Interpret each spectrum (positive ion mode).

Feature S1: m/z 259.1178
87.044	100	C4H7O2+
93.070	12	C7H9+
121.065	13	C8H9O+
131.086	13	C10H11+
135.080	13	C9H11O+
145.101	12	C11H13+
149.060	19	C9H9O2+
149.096	17	C10H13O+
155.071	68	C8H11O3+
157.102	16
167.071	14	C9H11O3+ (loss of C3H8O3)
171.117	16
177.055	34	C10H9O3+ (loss of C2H10O3)
177.091	25	C11H13O2+ (loss of CH6O4)
199.111	15
209.081	14	C11H13O4+ (loss of CH6O2)
209.117	15
213.127	13
Ion C12H19O6+, likely [M+H]+ of C12H18O6; structure open. Confidence 0.86. RT 6.9 min.

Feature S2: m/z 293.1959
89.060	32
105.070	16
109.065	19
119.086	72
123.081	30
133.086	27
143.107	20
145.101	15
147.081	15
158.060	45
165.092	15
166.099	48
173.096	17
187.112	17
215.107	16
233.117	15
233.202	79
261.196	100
Ion formula C14H29O6+; adduct and structure open. A better scan would help confirm this. RT 6.9 min.

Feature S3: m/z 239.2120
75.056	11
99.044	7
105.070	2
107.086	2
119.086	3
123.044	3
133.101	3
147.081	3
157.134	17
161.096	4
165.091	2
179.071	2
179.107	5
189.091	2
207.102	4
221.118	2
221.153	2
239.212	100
Best ion formula, uncertain: C14H27N2O+. A better scan would help confirm this. RT 6.9 min.

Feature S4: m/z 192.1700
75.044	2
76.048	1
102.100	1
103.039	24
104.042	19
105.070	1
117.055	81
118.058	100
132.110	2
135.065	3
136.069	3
Unknown. RT 6.9 min.

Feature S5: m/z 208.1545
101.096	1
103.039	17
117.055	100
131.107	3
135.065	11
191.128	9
Ion C9H22NO4+, likely [M+NH4]+ of C9H18O4; structure open. Much of the strong signal is not assigned to this ion. RT 6.9 min.

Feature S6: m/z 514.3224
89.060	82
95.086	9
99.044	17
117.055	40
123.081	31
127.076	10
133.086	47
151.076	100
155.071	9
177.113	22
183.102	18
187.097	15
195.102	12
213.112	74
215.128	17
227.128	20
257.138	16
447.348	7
Ranked ion formulas (unconfirmed): C23H48NO11+ (97% of fragment height). The first would be C23H44O11 as [M+NH4]+. Assuming C23H48NO11+: main product ions: 257.138 C13H21O5+, 227.128 C12H19O4+, 215.128 C11H19O4+, 213.112 C11H17O4+, 195.102 C11H15O3+, 187.097 C9H15O4+, 183.102 C10H15O3+, 177.113 C8H17O4+, 155.071 C8H11O3+, 151.076 C9H11O2+, 133.086 C6H13O3+, 127.076 C7H11O2+, 123.081 C8H11O+, 117.055 C5H9O3+, 99.044 C5H7O2+, 95.086 C7H11+, 89.060 C4H9O2+. RT 6.9 min.

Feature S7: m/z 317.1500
119.086	4	C9H11+
137.096	3
145.102	3
151.075	3
157.101	4	C12H13+
171.117	3
197.133	4
212.107	6	C14H14NO+
228.088	4
229.136	14
240.102	7	C15H14NO2+ (loss of C2H7NO2)
243.114	26	C14H15N2O2+ (loss of C3H6O2)
257.129	90	C15H17N2O2+ (loss of C2H4O2)
257.151	4
271.133	4
271.169	3
285.124	100	C16H17N2O3+ (loss of CH4O)
299.164	5
Ion C17H21N2O4+, likely [M+H]+ of C17H20N2O4; structure open. Confidence 0.83. RT 7.0 min.

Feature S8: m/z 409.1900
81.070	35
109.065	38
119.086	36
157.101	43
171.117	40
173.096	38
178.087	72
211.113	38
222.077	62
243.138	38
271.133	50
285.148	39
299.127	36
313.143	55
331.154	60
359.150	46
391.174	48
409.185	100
Reads as calcium adduct ion (CaC17H36NO5Cl+). Confidence 0.63. RT 7.0 min.

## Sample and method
Source given for the study: environmental samples
Mass spectrometer: Q Exactive
Sample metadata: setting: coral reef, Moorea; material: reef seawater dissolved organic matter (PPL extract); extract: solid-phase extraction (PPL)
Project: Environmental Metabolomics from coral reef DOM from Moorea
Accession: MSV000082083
